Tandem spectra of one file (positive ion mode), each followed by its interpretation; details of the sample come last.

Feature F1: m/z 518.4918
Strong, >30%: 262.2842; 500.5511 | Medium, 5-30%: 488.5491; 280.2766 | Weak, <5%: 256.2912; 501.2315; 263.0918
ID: The ion is C34H64NO2+. A better scan would help confirm this. Much of the strong signal is not assigned to this ion. RT = 54.7 min

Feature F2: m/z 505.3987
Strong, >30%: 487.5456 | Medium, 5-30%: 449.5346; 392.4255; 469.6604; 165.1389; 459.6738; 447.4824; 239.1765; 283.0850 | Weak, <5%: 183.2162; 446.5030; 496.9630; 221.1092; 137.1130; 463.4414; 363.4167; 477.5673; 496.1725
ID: Reads as siloxane background ion. A better scan would help confirm this. Confidence 0.93. RT = 55.2 min

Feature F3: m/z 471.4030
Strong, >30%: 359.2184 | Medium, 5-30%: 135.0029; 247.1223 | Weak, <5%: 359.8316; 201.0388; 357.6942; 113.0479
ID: Tentative composition C28H55O5+. A better scan would help confirm this. Much of the strong signal is not assigned to this ion. RT = 54.5 min

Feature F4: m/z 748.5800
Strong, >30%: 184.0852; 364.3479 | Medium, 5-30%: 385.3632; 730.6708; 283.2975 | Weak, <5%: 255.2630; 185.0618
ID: Tentative composition C41H83NO8P+. A better scan would help confirm this. Confidence 0.69. RT = 57.4 min.
Peak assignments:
  m/z 283.2975 C19H39O+

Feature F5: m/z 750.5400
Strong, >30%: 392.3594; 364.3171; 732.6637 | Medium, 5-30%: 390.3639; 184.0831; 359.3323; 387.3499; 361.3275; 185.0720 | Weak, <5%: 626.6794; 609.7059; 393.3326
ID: Tentative composition C43H77NO7P+. A better scan would help confirm this. RT = 58.3 min

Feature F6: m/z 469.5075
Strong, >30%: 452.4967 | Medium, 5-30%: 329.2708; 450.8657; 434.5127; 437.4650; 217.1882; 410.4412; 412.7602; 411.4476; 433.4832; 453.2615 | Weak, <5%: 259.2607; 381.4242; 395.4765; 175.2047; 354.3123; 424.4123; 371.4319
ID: Tentative composition C30H65N2O+. A better scan would help confirm this. RT = 56.2 min

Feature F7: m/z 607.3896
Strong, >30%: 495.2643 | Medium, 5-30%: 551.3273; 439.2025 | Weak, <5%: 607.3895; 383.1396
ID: Ion C38H56O4P+, likely [M+H]+ of C38H55O4P; structure open. Confidence 0.88. RT = 56.5 min.
Peak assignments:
  m/z 607.3895 C38H56O4P+ (precursor)
  m/z 551.3273 C34H48O4P+
  m/z 495.2643 C30H40O4P+
  m/z 439.2025 C26H32O4P+
Structure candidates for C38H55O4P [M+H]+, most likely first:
  0.16 CC(C)(C)c1ccc(OP(=O)(Oc2ccc(C(C)(C)C)cc2C(C)(C)C)Oc2ccc(C(C)(C)C)cc2C(C)(C)C)cc1 (in silico)
  0.04 (2-tert-butylphenyl) bis(2,4-ditert-butylphenyl) phosphate, CC(C)(C)c1ccc(OP(=O)(Oc2ccccc2C(C)(C)C)Oc2ccc(C(C)(C)C)cc2C(C)(C)C)c(C(C)(C)C)c1
  0.80 none of these

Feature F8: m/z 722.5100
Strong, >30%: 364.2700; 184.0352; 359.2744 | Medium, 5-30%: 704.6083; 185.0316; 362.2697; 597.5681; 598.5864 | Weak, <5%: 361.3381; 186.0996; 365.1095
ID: The ion is C41H73NO7P+. A better scan would help confirm this. RT = 54.8 min

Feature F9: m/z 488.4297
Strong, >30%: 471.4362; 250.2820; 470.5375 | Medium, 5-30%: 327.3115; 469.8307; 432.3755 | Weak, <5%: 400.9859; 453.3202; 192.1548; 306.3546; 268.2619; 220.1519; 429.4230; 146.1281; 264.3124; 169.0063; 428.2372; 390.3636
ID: Tentative composition C28H58NO5+. This ion alone may not settle the call. Much of the strong signal is not assigned to this ion. RT = 54.5 min

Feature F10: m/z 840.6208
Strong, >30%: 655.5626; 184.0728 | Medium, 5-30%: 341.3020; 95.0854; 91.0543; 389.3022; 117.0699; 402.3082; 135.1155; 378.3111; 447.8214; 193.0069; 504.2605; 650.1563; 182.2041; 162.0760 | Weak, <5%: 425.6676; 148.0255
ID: Small ions: 117.0699 C9H9+, 95.0854 C7H11+, 91.0543 C7H7+. No confident formula. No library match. RT = 54.7 min

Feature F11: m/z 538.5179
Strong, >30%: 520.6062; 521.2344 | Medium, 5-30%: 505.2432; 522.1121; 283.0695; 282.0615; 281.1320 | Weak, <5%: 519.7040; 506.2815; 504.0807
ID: Tentative composition C34H68NO3+. A better scan would help confirm this. Much of the strong signal is not assigned to this ion. RT = 57.3 min

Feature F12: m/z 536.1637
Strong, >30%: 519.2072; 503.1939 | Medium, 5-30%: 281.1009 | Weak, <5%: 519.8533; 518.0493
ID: Reads as siloxane background ion. A better scan would help confirm this. Confidence 0.93. RT = 56.2 min

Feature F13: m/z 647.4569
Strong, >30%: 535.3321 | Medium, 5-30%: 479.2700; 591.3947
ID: [M+H]+ of C42H63O3P; probably Irgafos 168, CC(C)(C)c1ccc(OP(Oc2ccc(C(C)(C)C)cc2C(C)(C)C)Oc2ccc(C(C)(C)C)cc2C(C)(C)C)c(C(C)(C)C)c1 or a near isomer. Confidence 0.72. RT = 57.5 min.
Peak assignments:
  m/z 591.3947 C38H56O3P+
  m/z 535.3321 C34H48O3P+
  m/z 479.2700 C30H40O3P+
Structure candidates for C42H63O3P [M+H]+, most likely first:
  0.41 Irgafos 168, CC(C)(C)c1ccc(OP(Oc2ccc(C(C)(C)C)cc2C(C)(C)C)Oc2ccc(C(C)(C)C)cc2C(C)(C)C)c(C(C)(C)C)c1
  0.59 none of these

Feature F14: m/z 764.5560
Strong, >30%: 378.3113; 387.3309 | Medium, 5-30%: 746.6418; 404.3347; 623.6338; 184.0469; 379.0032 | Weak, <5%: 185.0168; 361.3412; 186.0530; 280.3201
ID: The ion is C44H79NO7P+. A better scan would help confirm this. Confidence 0.96. RT = 58.3 min.
Peak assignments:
  m/z 378.3113 C20H45NO3P+

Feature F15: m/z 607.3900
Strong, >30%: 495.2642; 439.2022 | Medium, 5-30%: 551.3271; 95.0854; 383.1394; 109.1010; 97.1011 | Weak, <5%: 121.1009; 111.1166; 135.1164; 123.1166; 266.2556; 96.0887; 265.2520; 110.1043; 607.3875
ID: Ion C38H56O4P+, likely [M+H]+ of C38H55O4P; structure open. Confidence 0.90. RT = 55.5 min.
Peak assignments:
  m/z 607.3875 C38H56O4P+ (precursor)
  m/z 551.3271 C34H48O4P+
  m/z 495.2642 C30H40O4P+
  m/z 439.2022 C26H32O4P+
  m/z 383.1394 C22H24O4P+
  m/z 121.1009 C9H13+
  m/z 109.1010 C8H13+
  m/z 97.1011 C7H13+
  m/z 95.0854 C7H11+
Structure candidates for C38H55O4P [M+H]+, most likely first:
  0.15 CC(C)(C)c1ccc(OP(=O)(Oc2ccc(C(C)(C)C)cc2C(C)(C)C)Oc2ccc(C(C)(C)C)cc2C(C)(C)C)cc1 (in silico)
  0.04 (2-tert-butylphenyl) bis(2,4-ditert-butylphenyl) phosphate, CC(C)(C)c1ccc(OP(=O)(Oc2ccccc2C(C)(C)C)Oc2ccc(C(C)(C)C)cc2C(C)(C)C)c(C(C)(C)C)c1
  0.81 none of these

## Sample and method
Source: Homo sapiens
MS platform: LTQ Orbitrap Velos
Study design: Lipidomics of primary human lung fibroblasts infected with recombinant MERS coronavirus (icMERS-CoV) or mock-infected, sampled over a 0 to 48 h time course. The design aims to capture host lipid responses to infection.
Run details: method: lipidomics LC-MS/MS, HSST3 column, positive mode; material: primary lung fibroblasts; time: 36 h; treatment: icMERS-CoV infection
Data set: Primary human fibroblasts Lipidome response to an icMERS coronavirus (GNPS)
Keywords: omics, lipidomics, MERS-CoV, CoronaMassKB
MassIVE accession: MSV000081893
